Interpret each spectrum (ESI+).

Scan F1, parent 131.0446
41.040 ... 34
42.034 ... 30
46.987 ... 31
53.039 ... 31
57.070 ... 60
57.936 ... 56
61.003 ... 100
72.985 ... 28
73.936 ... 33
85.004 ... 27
Small ions: 53.039 C4H5+, 42.034 C2H4N+. Retention 4.3 min.

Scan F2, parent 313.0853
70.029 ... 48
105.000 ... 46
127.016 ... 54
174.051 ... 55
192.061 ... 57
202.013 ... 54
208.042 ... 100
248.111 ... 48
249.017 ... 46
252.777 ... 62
Small ions: 70.029 C3H4NO+. Retention 4.5 min.

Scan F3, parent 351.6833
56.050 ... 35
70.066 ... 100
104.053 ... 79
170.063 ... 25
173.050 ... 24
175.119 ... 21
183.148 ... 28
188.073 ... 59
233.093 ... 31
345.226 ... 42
Small ions: 70.066 C4H8N+, 56.050 C3H6N+. Often a marker: 70.066 (proline immonium); isomers are possible. Retention 4.5 min.

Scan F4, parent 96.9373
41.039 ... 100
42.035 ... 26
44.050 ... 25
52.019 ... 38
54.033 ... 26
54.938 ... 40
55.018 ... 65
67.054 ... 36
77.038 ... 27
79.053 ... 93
No annotation. Retention 4.3 min.

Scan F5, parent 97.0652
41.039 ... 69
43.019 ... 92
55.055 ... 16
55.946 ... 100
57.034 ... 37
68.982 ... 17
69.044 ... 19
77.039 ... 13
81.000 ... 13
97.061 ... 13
Likely formula C6H8O ([M+H]+, ion C6H9O+). Retention 4.4 min.
Peak formulas, by exact mass: 41.039 C3H5+ (C3H4O lost); 43.019 C2H3O+ (C4H6 lost); 55.055 C4H7+ (C2H2O lost); 57.034 C3H5O+ (C3H4 lost)

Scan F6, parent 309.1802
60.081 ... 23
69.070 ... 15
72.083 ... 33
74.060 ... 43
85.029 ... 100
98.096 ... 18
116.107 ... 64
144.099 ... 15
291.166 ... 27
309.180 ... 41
Tentatively Diacetolol, CC(=O)Nc1ccc(OCC(O)CNC(C)C)c(C(C)=O)c1 (C16H24N2O4, [M+H]+). Retention 4.4 min.
Structure candidates, most likely first: 0.62 Diacetolol, CC(=O)Nc1ccc(OCC(O)CNC(C)C)c(C(C)=O)c1 as [M+H]+; 0.03 Befunolol, CC(=O)c1cc2cccc(OCC(O)CNC(C)C)c2o1 as [M+NH4]+; 0.35 not listed
Peak formulas, by exact mass: 60.081 C3H10N+; 69.070 C5H9+; 74.060 C3H8NO+; 85.029 C4H5O2+; 98.096 C6H12N+; 116.107 C6H14NO+; 309.180 precursor

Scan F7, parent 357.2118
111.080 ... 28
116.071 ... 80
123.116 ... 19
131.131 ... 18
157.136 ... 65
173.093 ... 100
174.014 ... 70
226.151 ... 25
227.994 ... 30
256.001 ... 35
Tentative composition C16H29N4O5+. Retention 4.4 min.
Peak formulas, by exact mass: 111.080 C7H11O+; 116.071 C5H10NO2+; 123.116 C9H15+; 173.093 C7H13N2O3+; 174.014 C4H4N3O5+

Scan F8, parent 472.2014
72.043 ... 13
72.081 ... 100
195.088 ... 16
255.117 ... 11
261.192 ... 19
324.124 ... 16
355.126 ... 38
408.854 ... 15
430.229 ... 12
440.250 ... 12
Small ions: 72.081 C4H10N+, 72.043 C3H6NO+. Retention 4.4 min.

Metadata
Species: Homo sapiens
Mass spectrometer: 6545 Q-TOF LC/MS
Method: reversed-phase LC
Dose: 5 uL injection
Data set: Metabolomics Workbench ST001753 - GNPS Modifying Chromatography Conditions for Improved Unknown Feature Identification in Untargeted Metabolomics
